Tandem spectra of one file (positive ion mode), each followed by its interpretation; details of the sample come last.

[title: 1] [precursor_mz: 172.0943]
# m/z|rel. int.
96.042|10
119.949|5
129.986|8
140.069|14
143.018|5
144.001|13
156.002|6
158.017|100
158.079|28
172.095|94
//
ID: Probably not a sample metabolite as such: magnesium adduct ion, MgC7H16O3+. RT = 23.4 min

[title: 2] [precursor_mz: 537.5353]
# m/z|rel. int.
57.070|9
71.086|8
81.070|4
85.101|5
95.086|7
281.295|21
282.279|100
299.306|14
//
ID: Likely N-[2-(hexadecanoylamino)ethyl]hexadecanamide, CCCCCCCCCCCCCCCC(=O)NCCNC(=O)CCCCCCCCCCCCCCC or a close isomer (C34H68N2O2, [M+H]+). Likely class: Fatty Acyls. RT = 23.4 min.
Structure candidates for C34H68N2O2 [M+H]+, most likely first: N-[2-(hexadecanoylamino)ethyl]hexadecanamide, CCCCCCCCCCCCCCCC(=O)NCCNC(=O)CCCCCCCCCCCCCCC: 0.70; 2-hexyl-N-[2-(2-hexyldecanoylamino)ethyl]decanamide, CCCCCCCCC(CCCCCC)C(=O)NCCNC(=O)C(CCCCCC)CCCCCCCC: 0.04; other: 0.26
Fragment ions: 57.070 C4H9+; 71.086 C5H11+; 81.070 C6H9+; 85.101 C6H13+; 95.086 C7H11+; 281.295 C18H37N2+; 282.279 C18H36NO+; 299.306 C18H39N2O+

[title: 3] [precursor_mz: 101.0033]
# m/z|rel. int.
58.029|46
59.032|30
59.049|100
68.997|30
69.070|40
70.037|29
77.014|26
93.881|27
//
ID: Ion formula C2H6NaOS+; adduct and structure open. Another ion of the same compound would help confirm this. RT = 23.4 min

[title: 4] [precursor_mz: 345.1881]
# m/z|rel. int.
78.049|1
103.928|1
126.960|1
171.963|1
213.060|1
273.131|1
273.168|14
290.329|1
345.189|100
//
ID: Ion C15H30NaO7+, likely [M+Na]+ of C15H30O7; structure open. This scan alone may not settle the call. RT = 23.4 min.
Structure candidates for C15H30O7 [M+Na]+, most likely first: CCCCOCCOCCOCCOCCOCCC(=O)O: 0.40; CC(O)COC(C)COC(C)COC(C)COCCC(=O)O: 0.03; other: 0.57
Fragment ions: 273.131 C11H22NaO6+; 273.168 C12H26NaO5+; 345.189 C15H30NaO7+ (precursor)

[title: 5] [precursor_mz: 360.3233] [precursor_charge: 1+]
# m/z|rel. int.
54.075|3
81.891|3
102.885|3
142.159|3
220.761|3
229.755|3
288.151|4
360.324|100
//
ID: Ion formula C22H43NNaO+; adduct and structure open. Another ion of the same compound would help confirm this. RT = 23.4 min

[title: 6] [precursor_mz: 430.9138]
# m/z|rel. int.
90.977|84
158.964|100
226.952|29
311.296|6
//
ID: Reads as inorganic or metal-containing ion. RT = 23.4 min

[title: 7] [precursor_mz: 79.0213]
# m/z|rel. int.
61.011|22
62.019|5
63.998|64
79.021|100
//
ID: [M+H]+ of C2H6OS: Dimethyl sulfoxide, C[S+](C)[O-]. RT = 23.5 min.
Structure candidates for C2H6OS [M+H]+, most likely first: Dimethyl sulfoxide, C[S+](C)[O-]: 0.90; other: 0.10
Fragment ions: 61.011 C2H5S+; 79.021 C2H7OS+ (precursor)

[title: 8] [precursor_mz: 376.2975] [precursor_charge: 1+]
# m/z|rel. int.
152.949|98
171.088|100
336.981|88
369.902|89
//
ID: Ion formula C22H43KNO+; adduct and structure open. Another ion of the same compound would help confirm this. RT = 23.5 min

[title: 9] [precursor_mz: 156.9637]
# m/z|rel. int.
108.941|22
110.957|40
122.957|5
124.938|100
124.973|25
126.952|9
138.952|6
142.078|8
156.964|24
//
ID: Reads as inorganic or metal-containing ion. RT = 23.5 min

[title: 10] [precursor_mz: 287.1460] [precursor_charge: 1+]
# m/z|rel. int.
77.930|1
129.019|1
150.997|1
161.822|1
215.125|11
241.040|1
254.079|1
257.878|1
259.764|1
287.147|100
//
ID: Ion formula probably C12H24NaO6+. RT = 23.5 min.
Fragment ions: 129.019 C5H5O4+; 215.125 C9H20NaO4+; 287.147 C12H24NaO6+ (precursor)

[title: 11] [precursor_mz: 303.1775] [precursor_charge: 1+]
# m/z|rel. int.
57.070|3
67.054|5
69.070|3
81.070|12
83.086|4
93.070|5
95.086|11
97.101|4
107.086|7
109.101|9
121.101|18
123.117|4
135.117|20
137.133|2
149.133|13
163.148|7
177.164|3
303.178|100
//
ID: Fragments with one fitting formula: 163.148 C12H19+, 149.133 C11H17+, 137.133 C10H17+, 135.117 C10H15+, 123.117 C9H15+, 121.101 C9H13+, 109.101 C8H13+, 107.086 C8H11+, 97.101 C7H13+, 95.086 C7H11+, 93.070 C7H9+, 83.086 C6H11+, 81.070 C6H9+, 69.070 C5H9+, 67.054 C5H7+, 57.070 C4H9+. Ranked ion formulas (unconfirmed): C19H27OS+ (100% of fragment height). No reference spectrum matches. RT = 23.5 min

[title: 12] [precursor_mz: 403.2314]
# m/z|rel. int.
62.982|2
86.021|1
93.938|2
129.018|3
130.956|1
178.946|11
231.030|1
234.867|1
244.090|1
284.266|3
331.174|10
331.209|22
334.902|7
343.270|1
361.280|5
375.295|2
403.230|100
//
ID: Ion formula probably C18H36NaO8+. Likely class: Carboxylic acids and derivatives. This scan alone may not settle the call. RT = 23.5 min.
Structure candidates for C18H36O8 [M+Na]+, most likely first: CCC(C)COCCOCCOCCOCCOCCOCCC(=O)O: 0.29; CCCCCOCCOCCOCCOCCOCCOCCC(=O)O: 0.18; other: 0.53
Fragment ions: 129.018 C5H5O4+; 331.209 C15H32NaO6+; 403.230 C18H36NaO8+ (precursor)

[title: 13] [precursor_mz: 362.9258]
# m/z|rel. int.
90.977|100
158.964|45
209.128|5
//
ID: Probably not a sample metabolite as such: salt cluster ion, C5H5O10Na6+. RT = 23.5 min

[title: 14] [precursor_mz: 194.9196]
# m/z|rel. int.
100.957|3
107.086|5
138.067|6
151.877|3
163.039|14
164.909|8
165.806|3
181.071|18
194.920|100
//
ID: Precursor loses CH2O to 164.909. No formula scored well. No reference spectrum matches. RT = 23.5 min

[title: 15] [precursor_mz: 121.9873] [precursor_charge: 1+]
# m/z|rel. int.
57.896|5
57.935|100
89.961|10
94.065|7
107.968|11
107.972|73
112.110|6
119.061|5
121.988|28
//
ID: Reads as inorganic or metal-containing ion. RT = 23.6 min

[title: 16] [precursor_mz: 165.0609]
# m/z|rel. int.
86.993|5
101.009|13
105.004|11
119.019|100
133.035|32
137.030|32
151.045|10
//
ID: Probably not a sample metabolite as such: magnesium adduct ion, MgC4H13O5+. RT = 23.6 min

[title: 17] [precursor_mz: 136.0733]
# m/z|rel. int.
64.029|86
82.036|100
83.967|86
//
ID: Ion formula probably C6H11NNaO+. RT = 23.6 min

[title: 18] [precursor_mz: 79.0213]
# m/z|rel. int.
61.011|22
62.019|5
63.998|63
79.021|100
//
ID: [M+H]+ of C2H6OS: Dimethyl sulfoxide, C[S+](C)[O-]. RT = 23.6 min.
Structure candidates for C2H6OS [M+H]+, most likely first: Dimethyl sulfoxide, C[S+](C)[O-]: 0.90; other: 0.10
Fragment ions: 61.011 C2H5S+; 79.021 C2H7OS+ (precursor)

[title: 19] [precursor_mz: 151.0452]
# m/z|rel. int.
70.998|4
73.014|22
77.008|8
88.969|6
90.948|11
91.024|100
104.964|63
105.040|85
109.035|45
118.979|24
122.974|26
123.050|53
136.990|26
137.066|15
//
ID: Precursor loses CO to 123.050, C2H2O to 109.035, CH2O2 to 105.040, C2H4O2 to 91.024. No formula scored well. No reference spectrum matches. RT = 23.7 min

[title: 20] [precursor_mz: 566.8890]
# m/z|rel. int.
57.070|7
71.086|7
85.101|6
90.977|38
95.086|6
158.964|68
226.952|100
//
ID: Reads as inorganic or metal-containing ion. RT = 23.7 min

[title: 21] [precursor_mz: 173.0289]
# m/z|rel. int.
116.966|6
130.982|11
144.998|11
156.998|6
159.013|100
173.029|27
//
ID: Precursor loses C2H4 to 144.998, C3H6 to 130.982. No formula scored well. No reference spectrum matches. RT = 23.7 min

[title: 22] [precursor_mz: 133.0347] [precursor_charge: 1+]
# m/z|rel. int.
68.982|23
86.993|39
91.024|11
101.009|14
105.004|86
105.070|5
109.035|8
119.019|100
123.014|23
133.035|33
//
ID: Probably not a sample metabolite as such: magnesium adduct ion, MgC3H9O4+. RT = 23.7 min

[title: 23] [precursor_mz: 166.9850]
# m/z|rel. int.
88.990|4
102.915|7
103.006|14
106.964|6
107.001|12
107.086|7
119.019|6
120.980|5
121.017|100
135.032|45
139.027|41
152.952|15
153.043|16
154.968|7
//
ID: Reads as inorganic or metal-containing ion. This scan alone may not settle the call. RT = 23.7 min

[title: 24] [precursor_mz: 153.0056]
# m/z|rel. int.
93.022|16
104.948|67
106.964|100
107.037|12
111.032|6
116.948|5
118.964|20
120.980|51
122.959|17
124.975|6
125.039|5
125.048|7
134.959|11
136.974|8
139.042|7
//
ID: Reads as inorganic or metal-containing ion. RT = 23.8 min

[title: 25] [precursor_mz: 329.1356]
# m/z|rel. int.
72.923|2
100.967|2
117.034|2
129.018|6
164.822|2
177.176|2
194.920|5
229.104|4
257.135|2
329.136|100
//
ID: Ion formula probably C17H22NaO5+. RT = 23.8 min

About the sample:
MS platform: Q Exactive HF
Run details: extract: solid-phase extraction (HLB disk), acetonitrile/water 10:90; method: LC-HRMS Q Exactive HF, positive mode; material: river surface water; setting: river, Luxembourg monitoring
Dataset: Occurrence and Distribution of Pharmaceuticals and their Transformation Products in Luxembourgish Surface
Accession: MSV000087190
